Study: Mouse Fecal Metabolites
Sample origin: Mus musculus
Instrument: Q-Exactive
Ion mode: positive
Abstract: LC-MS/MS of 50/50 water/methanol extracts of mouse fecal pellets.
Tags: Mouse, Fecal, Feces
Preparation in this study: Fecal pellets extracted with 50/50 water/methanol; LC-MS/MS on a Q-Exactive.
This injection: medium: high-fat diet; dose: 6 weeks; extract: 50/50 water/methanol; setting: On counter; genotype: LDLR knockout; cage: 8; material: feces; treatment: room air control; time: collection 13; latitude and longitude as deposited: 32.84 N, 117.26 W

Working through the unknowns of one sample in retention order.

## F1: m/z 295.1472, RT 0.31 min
**Very strong, >60%** 104.1070 [C5H14NO+]
**Strong, 25-60%** 169.9858, 116.0707 [C5H10NO2+], 259.1286 [C11H19N2O5+ (2 H2O lost)], 70.0654 [C4H8N+], 295.1492 [precursor], 236.9922, 148.0040
**Medium, 5-25%** 86.0965 [C5H12N+], 277.1394 [C11H21N2O6+ (H2O lost)], 276.1435, 169.0947, 230.1384, 114.0550 [C5H8NO2+], 211.0718 [C9H11N2O4+ (C2H12O3 lost)], 242.1017 [C11H16NO5+ (2 H2O + NH3 lost)], 258.1331, 211.1075 [C10H15N2O3+ (CH8O4 lost)], 84.0808 [C5H10N+], 144.0657 [C6H10NO3+], 170.0423, 260.1118 [C11H18NO6+ (H2O + NH3 lost)], 259.0924, 128.0706 [C6H10NO2+], 147.1129 [C6H15N2O2+], 278.0870, 130.0864 [C6H12NO2+], 150.0138
**Weak, <5%** 162.0760 [C6H12NO4+], 72.0810 [C4H10N+], 152.0319, 132.1020 [C6H14NO2+], 260.0758, 97.0284 [C5H5O2+], 241.1179 [C11H17N2O4+ (3 H2O lost)], 193.0974 [C10H13N2O2+]
Call: Likely formula C11H22N2O7 ([M+H]+, ion C11H23N2O7+).
Possible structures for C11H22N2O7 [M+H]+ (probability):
- NCCCC(NCC(=O)C(O)C(O)C(O)CO)C(=O)O, p=0.12
- NC(CCCNCC(=O)C(O)C(O)C(O)CO)C(=O)O (in silico), p=0.06
- NC(CCCNCC1(O)OC(CO)C(O)C1O)C(=O)O (in silico), p=0.03
- other, p=0.79

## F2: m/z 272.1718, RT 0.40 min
**Very strong, >60%** 272.1713 [precursor], 70.0654 [C4H8N+]
**Strong, 25-60%** 175.1192 [C6H15N4O2+ (C5H7NO lost)], 137.0461 [C5H5N4O+], 116.0708 [C5H10NO2+], 141.0661 [C6H9N2O2+]
**Medium, 5-25%** 213.1236 [C10H17N2O3+ (CH5N3 lost)], 112.0871 [C5H10N3+], 60.0560, 84.0809 [C5H10N+], 255.1449 [C11H19N4O3+ (NH3 lost)], 72.0810 [C4H10N+], 158.0925 [C6H12N3O2+], 86.0965 [C5H12N+], 226.1188 [C10H16N3O3+ (CH6N2 lost)], 157.1093 [C6H13N4O+], 110.0714 [C5H8N3+], 148.0607 [C6H6N5+], 130.0869 [C6H12NO2+], 254.1631, 84.0445 [C4H6NO+], 195.1132 [C10H15N2O2+ (CH7N3O lost)], 147.1130 [C6H15N2O2+], 129.1024 [C6H13N2O+]
**Weak, <5%** 130.0502 [C5H8NO3+], 98.0601 [C5H8NO+], 115.0868 [C5H11N2O+], 60.0448 [C2H6NO+], 148.0041
Call: [M+H]+ of C11H21N5O3; probably Prolylarginine, N=C(N)NCCCC(NC(=O)C1CCCN1)C(=O)O or a near isomer.
Possible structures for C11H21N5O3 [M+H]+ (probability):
- NC(N)=NCCCC(N)C(=O)N1CCCC1C(=O)O, p=0.26
- Prolylarginine, N=C(N)NCCCC(NC(=O)C1CCCN1)C(=O)O, p=0.11
- other, p=0.63

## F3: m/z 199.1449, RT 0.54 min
**Very strong, >60%** 181.1336 [C10H17N2O+ (H2O lost)]
**Strong, 25-60%** 86.0965 [C5H12N+], 72.0810 [C4H10N+]
**Medium, 5-25%** 199.1444 [precursor], 182.1373, 70.0654 [C4H8N+], 84.0808 [C5H10N+], 181.0988, 163.0865, 175.1190, 172.0967, 144.1021 [C7H14NO2+ (C3H5N lost)], 152.1309, 153.1387 [C9H17N2+ (CH2O2 lost)]
**Weak, <5%** 128.0707 [C6H10NO2+ (C4H9N lost)], 69.0701 [C5H9+]
Call: Likely formula C10H18N2O2 ([M+H]+, ion C10H19N2O2+).

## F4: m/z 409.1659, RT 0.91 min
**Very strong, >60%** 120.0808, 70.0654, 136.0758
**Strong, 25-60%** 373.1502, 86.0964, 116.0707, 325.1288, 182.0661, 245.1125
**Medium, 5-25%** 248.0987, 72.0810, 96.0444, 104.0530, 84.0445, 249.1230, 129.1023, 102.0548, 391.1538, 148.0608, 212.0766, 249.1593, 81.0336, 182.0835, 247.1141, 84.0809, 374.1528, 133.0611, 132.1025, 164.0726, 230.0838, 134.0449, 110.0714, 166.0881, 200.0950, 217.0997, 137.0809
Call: Candidate ion formulas, none certain: C16H29N2O8S+ (score 0.08, explains 93%). Precursor loses H2O to 391.1538, C6H10O5 to 247.1141. By mass alone: 132.1025 C6H14NO2+, 120.0808 C8H10N+, 116.0707 C5H10NO2+, 102.0548 C4H8NO2+, 86.0964 C5H12N+, 84.0809 C5H10N+, 84.0445 C4H6NO+, 72.0810 C4H10N+, 70.0654 C4H8N+.

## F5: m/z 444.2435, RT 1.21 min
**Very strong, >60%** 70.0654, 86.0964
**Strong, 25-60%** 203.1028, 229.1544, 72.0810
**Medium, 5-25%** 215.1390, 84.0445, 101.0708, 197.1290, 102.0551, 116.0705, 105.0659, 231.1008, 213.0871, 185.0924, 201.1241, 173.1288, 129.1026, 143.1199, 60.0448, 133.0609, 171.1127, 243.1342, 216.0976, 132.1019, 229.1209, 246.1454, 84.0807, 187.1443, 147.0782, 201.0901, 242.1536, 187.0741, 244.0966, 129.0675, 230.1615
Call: By mass alone: 116.0705 C5H10NO2+, 102.0551 C4H8NO2+, 101.0708 C4H9N2O+, 86.0964 C5H12N+, 84.0807 C5H10N+, 84.0445 C4H6NO+, 72.0810 C4H10N+, 70.0654 C4H8N+, 60.0448 C2H6NO+.

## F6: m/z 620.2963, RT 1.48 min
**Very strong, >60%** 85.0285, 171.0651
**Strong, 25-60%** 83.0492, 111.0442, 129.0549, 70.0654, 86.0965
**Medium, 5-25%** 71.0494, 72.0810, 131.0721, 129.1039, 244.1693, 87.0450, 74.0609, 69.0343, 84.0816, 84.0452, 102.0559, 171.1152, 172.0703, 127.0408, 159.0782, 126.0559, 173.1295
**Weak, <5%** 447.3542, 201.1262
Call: By mass alone: 126.0559 C6H8NO2+, 102.0559 C4H8NO2+, 87.0450 C4H7O2+, 86.0965 C5H12N+, 85.0285 C4H5O2+, 84.0816 C5H10N+, 84.0452 C4H6NO+, 74.0609 C3H8NO+, 72.0810 C4H10N+, 70.0654 C4H8N+, 69.0343 C4H5O+.

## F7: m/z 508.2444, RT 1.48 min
**Very strong, >60%** 70.0654 [C4H8N+], 279.1333 [C14H19N2O4+], 72.0810 [C4H10N+], 424.2155
**Strong, 25-60%** 86.0964 [C5H12N+], 230.1388 [C11H20NO4+], 150.0912 [C9H12NO+], 277.1902 [C16H25N2O2+], 307.1282 [C15H19N2O5+], 216.1261 [C13H16N2O+•], 118.0863 [C5H12NO2+], 120.0808 [C8H10N+], 84.0444 [C4H6NO+]
**Medium, 5-25%** 164.1071 [C10H14NO+], 74.0602 [C3H8NO+], 126.0550 [C6H8NO2+], 319.1277 [C16H19N2O5+], 212.1317 [C14H16N2+•], 225.1267 [C16H17O+], 454.2267, 136.0759 [C8H10NO+], 229.1216 [C15H17O2+], 180.1019 [C10H14NO2+], 102.0549 [C4H8NO2+], 325.1386 [C15H21N2O6+], 307.2061 [C22H27O+], 425.2177, 207.1160 [C16H15+], 280.1367, 198.1130 [C10H16NO3+], 305.1849 [C17H25N2O3+], 180.0679 [C12H8N2+•], 84.0815 [C5H10N+], 436.2159, 129.1037, 199.1114 [C14H15O+]
Call: Ion formula probably C28H34N3O6+.

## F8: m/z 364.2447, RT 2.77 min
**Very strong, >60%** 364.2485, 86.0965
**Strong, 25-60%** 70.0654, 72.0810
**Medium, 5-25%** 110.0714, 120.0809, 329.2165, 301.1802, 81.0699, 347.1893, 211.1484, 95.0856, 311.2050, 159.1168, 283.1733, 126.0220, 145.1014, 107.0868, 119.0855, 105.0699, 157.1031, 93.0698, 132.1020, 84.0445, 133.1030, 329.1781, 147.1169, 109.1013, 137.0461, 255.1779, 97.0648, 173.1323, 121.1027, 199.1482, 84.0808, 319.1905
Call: By mass alone: 159.1168 C12H15+, 147.1169 C11H15+, 145.1014 C11H13+, 120.0809 C8H10N+, 119.0855 C9H11+, 109.1013 C8H13+, 105.0699 C8H9+, 95.0856 C7H11+, 93.0698 C7H9+, 86.0965 C5H12N+, 84.0808 C5H10N+, 84.0445 C4H6NO+, 81.0699 C6H9+, 72.0810 C4H10N+, 70.0654 C4H8N+.

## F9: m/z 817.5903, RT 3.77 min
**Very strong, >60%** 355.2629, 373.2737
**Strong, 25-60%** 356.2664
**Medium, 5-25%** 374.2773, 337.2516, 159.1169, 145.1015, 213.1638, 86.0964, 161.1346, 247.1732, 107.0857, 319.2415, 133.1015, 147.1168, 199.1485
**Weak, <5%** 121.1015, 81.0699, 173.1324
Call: By mass alone: 159.1169 C12H15+, 147.1168 C11H15+, 145.1015 C11H13+, 133.1015 C10H13+, 107.0857 C8H11+, 86.0964 C5H12N+.

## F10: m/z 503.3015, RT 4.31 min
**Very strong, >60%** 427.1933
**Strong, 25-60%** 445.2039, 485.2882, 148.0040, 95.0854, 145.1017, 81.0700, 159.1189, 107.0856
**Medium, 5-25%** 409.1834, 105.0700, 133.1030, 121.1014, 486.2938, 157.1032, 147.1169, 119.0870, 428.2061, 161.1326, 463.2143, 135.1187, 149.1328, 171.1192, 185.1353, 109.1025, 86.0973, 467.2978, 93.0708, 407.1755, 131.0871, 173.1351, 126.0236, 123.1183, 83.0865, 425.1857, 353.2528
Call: By mass alone: 161.1326 C12H17+, 149.1328 C11H17+, 147.1169 C11H15+, 145.1017 C11H13+, 121.1014 C9H13+, 107.0856 C8H11+, 105.0700 C8H9+, 95.0854 C7H11+, 93.0708 C7H9+, 86.0973 C5H12N+, 83.0865 C6H11+, 81.0700 C6H9+.

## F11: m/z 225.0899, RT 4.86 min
**Very strong, >60%** 225.0908 [precursor]
**Strong, 25-60%** 117.0699 [C9H9+], 149.0597 [C9H9O2+ (C6H4 lost)], 193.0649 [C14H9O+ (CH4O lost)], 165.0697 [C13H9+ (C2H4O2 lost)], 121.0648 [C8H9O+], 91.0541 [C7H7+]
**Medium, 5-25%** 167.0854 [C13H11+ (C2H2O2 lost)], 143.0856 [C11H11+ (C4H2O2 lost)], 194.0718 [C14H10O+•], 210.0674 [C14H10O2+•], 212.0833 [C14H12O2+•], 131.0856, 129.0700 [C10H9+ (C5H4O2 lost)], 135.0442 [C8H7O2+ (C7H6 lost)], 123.0441 [C7H7O2+], 195.0806 [C14H11O+ (CH2O lost)], 105.0698 [C8H9+], 103.0542 [C8H7+], 166.0778 [C13H10+•], 97.0283 [C5H5O2+], 209.0991
**Weak, <5%** 115.0543 [C9H7+], 107.0490 [C7H7O+], 141.0698 [C11H9+ (C4H4O2 lost)], 181.1010 [C14H13+ (CO2 lost)], 177.0700 [C14H9+ (CH4O2 lost)], 211.0766 [C14H11O2+ (CH2 lost)], 93.0700 [C7H9+], 196.0915, 199.1148, 109.1011, 81.0706, 69.0705, 179.0880, 99.0450 [C5H7O2+]
Call: Ion formula probably C15H13O2+.

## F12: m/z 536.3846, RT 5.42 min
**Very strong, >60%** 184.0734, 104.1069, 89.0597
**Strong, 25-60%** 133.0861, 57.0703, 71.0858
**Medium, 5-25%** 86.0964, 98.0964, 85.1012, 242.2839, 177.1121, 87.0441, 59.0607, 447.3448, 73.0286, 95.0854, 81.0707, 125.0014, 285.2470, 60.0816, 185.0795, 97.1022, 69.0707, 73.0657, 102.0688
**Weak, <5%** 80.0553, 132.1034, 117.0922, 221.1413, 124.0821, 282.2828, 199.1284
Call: By mass alone: 104.1069 C5H14NO+, 98.0964 C6H12N+, 97.1022 C7H13+, 95.0854 C7H11+, 89.0597 C4H9O2+, 87.0441 C4H7O2+, 86.0964 C5H12N+, 85.1012 C6H13+, 81.0707 C6H9+, 73.0657 C4H9O+, 73.0286 C3H5O2+, 71.0858 C5H11+, 69.0707 C5H9+, 60.0816 C3H10N+, 59.0607 C2H7N2+, 57.0703 C4H9+.

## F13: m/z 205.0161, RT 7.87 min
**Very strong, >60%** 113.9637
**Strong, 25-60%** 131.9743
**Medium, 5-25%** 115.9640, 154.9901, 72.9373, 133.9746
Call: Reads as inorganic or metal-containing ion.

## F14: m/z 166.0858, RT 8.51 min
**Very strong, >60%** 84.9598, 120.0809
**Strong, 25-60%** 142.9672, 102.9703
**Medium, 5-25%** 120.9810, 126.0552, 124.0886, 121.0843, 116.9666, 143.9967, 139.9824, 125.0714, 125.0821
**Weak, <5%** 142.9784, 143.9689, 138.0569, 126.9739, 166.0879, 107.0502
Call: Ion formula C9H12NO2+; adduct and structure open. Some main peaks are unassigned, so the spectrum may be mixed.

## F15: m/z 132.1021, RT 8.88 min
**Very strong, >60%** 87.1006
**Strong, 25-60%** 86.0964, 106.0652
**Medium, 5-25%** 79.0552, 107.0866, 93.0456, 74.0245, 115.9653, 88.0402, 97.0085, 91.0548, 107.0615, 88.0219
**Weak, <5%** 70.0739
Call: Likely formula C6H13NO2 ([M+H]+, ion C6H14NO2+). Some main peaks are unassigned, so the spectrum may be mixed.
